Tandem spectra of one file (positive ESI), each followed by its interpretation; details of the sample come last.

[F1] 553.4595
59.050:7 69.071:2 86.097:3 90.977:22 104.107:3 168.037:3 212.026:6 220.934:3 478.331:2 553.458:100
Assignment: By mass alone: 104.107 C5H14NO+, 86.097 C5H12N+, 69.071 C5H9+, 59.050 C3H7O+. No formula scored well. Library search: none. It comes off at 4196 s.

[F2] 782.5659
59.050:6[C3H7O+] 71.086:5[C5H11+] 86.097:39[C5H12N+] 95.086:6[C7H11+] 146.982:100[C2H5NaO4P+] 184.073:81 313.273:12[C19H37O3+] 577.518:16[C35H70NaO4+] 599.501:38[C37H68NaO4+ loss of C5H14NO4P] 600.507:5
Assignment: C42H82NNaO8P+; most likely C42H82NO8P as [M+Na]+. No structure assigned. It comes off at 4196 s.

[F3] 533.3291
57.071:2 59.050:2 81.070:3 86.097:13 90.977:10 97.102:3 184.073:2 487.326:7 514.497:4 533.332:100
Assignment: Neutral losses: CH2O2 to 487.326. By mass alone: 97.102 C7H13+, 86.097 C5H12N+, 81.070 C6H9+, 59.050 C3H7O+. No formula scored well. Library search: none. It comes off at 4197 s.

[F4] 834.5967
59.050:4 66.943:3 81.070:4[C6H9+] 86.097:34[C5H12N+] 95.086:5[C7H11+] 146.982:100[C2H5NaO4P+] 184.073:4 629.549:16[C39H74NaO4+] 651.531:41 652.536:8
Assignment: C46H86NNaO8P+; most likely C46H86NO8P as [M+Na]+. No structure assigned. Class: Glycerophospholipids. It comes off at 4200 s.

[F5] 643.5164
59.050:7[C3H7O+] 67.055:6[C5H7+] 81.070:8[C6H9+] 90.977:9 95.086:8[C7H11+] 262.253:55 280.263:19 500.482:100[C34H62NO+ loss of C2H10NO4P] 501.486:15 518.493:27[C34H64NO2+ loss of C2H8NO3P]
Assignment: [M+H]+ of C36H71N2O5P; a weak lead is CCCCCCCCCC=CCCC=CC(O)C(COP(=O)(O)CCN)NC(=O)CCCCCCCCCCCCCCC or something close to it. It comes off at 4201 s.
Structure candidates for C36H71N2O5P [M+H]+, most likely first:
- CCCCCCCCCC=CCCC=CC(O)C(COP(=O)(O)CCN)NC(=O)CCCCCCCCCCCCCCC, p=28%
- none of these, p=72%

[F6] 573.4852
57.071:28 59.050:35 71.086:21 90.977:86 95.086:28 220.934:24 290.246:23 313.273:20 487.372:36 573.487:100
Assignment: By mass alone: 95.086 C7H11+, 71.086 C5H11+, 57.071 C4H9+. No formula scored well. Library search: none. It comes off at 4205 s.

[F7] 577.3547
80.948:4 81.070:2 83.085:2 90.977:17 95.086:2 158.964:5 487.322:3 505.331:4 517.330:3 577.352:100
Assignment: By mass alone: 95.086 C7H11+, 83.085 C6H11+, 81.070 C6H9+. No formula scored well. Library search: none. It comes off at 4205 s.

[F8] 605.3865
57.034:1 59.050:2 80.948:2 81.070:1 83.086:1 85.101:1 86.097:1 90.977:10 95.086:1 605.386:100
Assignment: By mass alone: 95.086 C7H11+, 86.097 C5H12N+, 85.101 C6H13+, 83.086 C6H11+, 81.070 C6H9+, 59.050 C3H7O+, 57.034 C3H5O+. No formula scored well. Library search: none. It comes off at 4212 s.

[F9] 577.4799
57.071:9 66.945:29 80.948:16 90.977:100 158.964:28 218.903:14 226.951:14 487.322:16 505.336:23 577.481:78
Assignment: By mass alone: 57.071 C4H9+. No formula scored well. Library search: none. It comes off at 4214 s.

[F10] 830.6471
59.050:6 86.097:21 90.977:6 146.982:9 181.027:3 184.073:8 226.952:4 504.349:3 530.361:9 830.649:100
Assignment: By mass alone: 86.097 C5H12N+, 59.050 C3H7O+. No formula scored well. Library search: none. It comes off at 4214 s.

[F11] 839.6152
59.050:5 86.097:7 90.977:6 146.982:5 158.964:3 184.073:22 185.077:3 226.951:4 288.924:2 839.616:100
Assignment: By mass alone: 86.097 C5H12N+, 59.050 C3H7O+. No formula scored well. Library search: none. It comes off at 4216 s.

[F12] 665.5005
59.050:7[C3H7O+] 90.977:9 130.003:23 148.013:100[C2H8NNaO3P+] 158.964:3 540.475:57[C34H63NNaO2+ loss of C2H8NO3P] 541.478:8 558.485:75 559.487:13 665.507:22[C36H71N2NaO5P+ (precursor)]
Assignment: C36H71N2NaO5P+; most likely C36H71N2O5P as [M+Na]+. No structure assigned. This ion alone may not settle the call. It comes off at 4216 s.

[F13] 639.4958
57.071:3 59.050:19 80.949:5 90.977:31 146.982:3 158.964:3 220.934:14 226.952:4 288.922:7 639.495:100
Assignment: By mass alone: 59.050 C3H7O+. No formula scored well. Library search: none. It comes off at 4218 s.

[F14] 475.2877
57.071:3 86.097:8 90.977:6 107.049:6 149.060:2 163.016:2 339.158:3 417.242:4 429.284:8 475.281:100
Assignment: Neutral losses: CH2O2 to 429.284. By mass alone: 107.049 C7H7O+, 86.097 C5H12N+, 57.071 C4H9+. Commonly read as 86.097 (leucine or isoleucine immonium), though other structures fit. No formula scored well. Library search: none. It comes off at 4218 s.

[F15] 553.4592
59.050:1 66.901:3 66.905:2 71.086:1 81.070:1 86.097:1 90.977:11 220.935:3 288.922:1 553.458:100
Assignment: Best ion formula, uncertain: C35H62NaO3+. This ion alone may not settle the call. It comes off at 4219 s.

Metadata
Sample origin: Bathymodiolus azoricus
MS platform: Q Exactive
Preparation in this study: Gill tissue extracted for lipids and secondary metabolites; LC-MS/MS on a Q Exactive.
Sample metadata: material: gill tissue
Title: Bathymodiolus comp
